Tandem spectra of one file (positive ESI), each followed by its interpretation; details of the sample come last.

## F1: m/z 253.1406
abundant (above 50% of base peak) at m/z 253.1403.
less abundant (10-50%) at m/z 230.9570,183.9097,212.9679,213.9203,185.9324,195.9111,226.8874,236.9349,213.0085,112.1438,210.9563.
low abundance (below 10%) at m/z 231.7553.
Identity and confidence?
Tentative composition C12H22NaO4+. This ion alone may not settle the call. Much of the strong signal is not assigned to this ion. Elutes at 46 s.

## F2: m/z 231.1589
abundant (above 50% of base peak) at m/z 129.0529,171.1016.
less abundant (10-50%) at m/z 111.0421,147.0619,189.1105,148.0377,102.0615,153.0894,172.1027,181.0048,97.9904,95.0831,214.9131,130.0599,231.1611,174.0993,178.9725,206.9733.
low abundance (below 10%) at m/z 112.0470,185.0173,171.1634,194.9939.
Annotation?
Ion C12H23O4+, likely [M+H]+ of C12H22O4; structure open. Much of the strong signal is not assigned to this ion. Elutes at 50 s.

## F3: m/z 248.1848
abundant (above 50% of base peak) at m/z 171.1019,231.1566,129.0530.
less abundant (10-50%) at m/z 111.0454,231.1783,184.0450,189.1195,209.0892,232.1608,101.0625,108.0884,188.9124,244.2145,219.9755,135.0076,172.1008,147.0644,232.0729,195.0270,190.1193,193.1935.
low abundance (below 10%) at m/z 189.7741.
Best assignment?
Tentative composition C12H26NO4+. Much of the strong signal is not assigned to this ion. Elutes at 88 s.

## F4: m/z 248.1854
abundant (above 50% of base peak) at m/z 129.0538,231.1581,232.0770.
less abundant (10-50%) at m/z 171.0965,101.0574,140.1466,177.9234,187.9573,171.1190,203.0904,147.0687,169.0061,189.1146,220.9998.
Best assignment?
Composition C12H26NO4+; not identified further. Much of the strong signal is not assigned to this ion. Elutes at 140 s.

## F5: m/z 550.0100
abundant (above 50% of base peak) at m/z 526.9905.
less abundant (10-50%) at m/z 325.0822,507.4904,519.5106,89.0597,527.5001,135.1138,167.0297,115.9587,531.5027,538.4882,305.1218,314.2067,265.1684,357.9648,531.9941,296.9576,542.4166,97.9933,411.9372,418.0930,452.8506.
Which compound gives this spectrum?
Fragments with one fitting formula: 89.0597 C4H9O2+. Commonly read as 89.0597 (polyethylene glycol unit), though other structures fit. Elutes at 158 s.

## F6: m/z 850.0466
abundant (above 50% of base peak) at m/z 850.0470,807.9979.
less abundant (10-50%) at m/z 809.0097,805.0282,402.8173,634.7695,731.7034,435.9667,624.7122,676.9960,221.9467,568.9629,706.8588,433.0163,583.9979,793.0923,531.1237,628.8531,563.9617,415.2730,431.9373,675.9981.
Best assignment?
Mass differences fit C3H6 to 807.9979, CH3NO to 805.0282. Elutes at 161 s.

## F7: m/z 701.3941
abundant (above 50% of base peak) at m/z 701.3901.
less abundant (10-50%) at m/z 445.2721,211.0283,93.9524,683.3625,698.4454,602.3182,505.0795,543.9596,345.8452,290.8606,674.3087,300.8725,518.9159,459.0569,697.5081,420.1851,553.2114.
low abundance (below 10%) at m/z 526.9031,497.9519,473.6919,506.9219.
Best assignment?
Tentative composition C30H62NaO16+. This ion alone may not settle the call. Much of the strong signal is not assigned to this ion. Elutes at 179 s.

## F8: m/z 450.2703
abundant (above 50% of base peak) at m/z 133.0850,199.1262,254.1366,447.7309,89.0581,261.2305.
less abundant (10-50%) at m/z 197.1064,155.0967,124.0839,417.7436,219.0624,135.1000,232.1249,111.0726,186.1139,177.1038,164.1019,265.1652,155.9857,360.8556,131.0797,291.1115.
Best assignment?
Fragments with one fitting formula: 135.1000 C6H15O3+. Elutes at 202 s.

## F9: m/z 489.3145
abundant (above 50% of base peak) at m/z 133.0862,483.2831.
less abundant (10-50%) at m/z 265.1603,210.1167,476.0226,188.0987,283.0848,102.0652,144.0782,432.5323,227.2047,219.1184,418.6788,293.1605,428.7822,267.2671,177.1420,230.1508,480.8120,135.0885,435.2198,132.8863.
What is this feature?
Fragments with one fitting formula: 102.0652 C3H8N3O+. Elutes at 210 s.

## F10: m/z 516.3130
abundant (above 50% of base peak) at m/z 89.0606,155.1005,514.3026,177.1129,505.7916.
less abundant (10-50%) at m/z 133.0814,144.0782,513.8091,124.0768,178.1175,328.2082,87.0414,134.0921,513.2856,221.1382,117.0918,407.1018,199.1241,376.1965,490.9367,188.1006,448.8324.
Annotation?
Fragments with one fitting formula: 124.0768 C7H10NO+, 117.0918 C6H13O2+, 89.0606 C4H9O2+. Commonly read as 89.0606 (polyethylene glycol unit), though other structures fit. Elutes at 210 s.

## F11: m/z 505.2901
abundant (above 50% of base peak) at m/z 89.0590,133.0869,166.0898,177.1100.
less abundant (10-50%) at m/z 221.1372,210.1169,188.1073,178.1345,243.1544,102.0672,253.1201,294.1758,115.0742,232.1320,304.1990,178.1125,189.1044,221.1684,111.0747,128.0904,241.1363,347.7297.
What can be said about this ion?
Fragments with one fitting formula: 89.0590 C4H9O2+. Commonly read as 89.0590 (polyethylene glycol unit), though other structures fit. Elutes at 211 s.

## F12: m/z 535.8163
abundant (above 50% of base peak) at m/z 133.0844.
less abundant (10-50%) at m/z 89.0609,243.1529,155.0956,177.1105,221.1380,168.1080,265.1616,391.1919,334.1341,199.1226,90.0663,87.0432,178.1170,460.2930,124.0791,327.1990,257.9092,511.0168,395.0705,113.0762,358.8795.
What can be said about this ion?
Fragments with one fitting formula: 89.0609 C4H9O2+, 87.0432 C4H7O2+. Commonly read as 89.0609 (polyethylene glycol unit), though other structures fit. Elutes at 215 s.

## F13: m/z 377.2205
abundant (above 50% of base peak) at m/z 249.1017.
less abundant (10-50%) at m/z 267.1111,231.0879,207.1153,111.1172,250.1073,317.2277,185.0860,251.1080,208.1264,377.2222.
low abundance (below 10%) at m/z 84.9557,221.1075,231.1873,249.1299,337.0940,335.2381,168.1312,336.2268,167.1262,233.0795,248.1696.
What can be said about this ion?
Fragments with one fitting formula: 111.1172 C8H15+. Elutes at 223 s.

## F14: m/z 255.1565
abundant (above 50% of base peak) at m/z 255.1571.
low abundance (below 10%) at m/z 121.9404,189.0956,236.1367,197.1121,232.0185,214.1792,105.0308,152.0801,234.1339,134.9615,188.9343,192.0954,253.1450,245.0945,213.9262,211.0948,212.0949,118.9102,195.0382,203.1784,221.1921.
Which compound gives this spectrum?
Composition C12H24NaO4+; not identified further. This ion alone may not settle the call. Elutes at 229 s.

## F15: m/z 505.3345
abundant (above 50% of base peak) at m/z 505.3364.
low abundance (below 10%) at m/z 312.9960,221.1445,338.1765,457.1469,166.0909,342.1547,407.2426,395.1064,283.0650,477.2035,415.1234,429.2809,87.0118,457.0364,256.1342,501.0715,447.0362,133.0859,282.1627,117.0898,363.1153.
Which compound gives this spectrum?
Tentative composition C24H50NaO9+. This ion alone may not settle the call. Elutes at 272 s.

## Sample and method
Organism listed for the study: Homo sapiens
Mass spectrometer: maXis
Method: UPLC-Q-TOF maXis positive mode
Material: personal beauty product
Dataset: Personal Beauty products used during T0 and T7-T9
